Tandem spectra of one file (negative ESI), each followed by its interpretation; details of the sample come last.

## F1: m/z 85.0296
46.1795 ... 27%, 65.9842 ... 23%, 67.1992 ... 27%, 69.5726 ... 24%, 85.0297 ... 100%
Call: Best ion formula, uncertain: C4H5O2-. A better scan would help confirm this. Elutes at 19.4 min. Energy setting: 77.

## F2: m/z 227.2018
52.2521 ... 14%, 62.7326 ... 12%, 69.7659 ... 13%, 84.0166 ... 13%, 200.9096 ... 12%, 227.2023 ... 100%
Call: Composition C14H27O2-; not identified further. A better scan would help confirm this. Elutes at 19.4 min. Energy setting: 77.

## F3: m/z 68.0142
47.2636 ... 13%, 47.9835 ... 14%, 50.0036 ... 72% C3N- loss of H2O, 50.1961 ... 12%, 64.5234 ... 13%, 68.0143 ... 100% precursor
Call: Ion C3H2NO-, likely [M-H]- of C3H3NO; structure open. Elutes at 19.4 min. Energy setting: 77.

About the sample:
Sample origin: Escherichia coli
Instrument: Thermo Orbitrap Exploris 240
Run details: time: 2 h; strain: clinical isolate; material: bacterial cell pellet; treatment: untreated growth control; timepoint: 2h; sample source: E coli bacteria medium supernatant
Title: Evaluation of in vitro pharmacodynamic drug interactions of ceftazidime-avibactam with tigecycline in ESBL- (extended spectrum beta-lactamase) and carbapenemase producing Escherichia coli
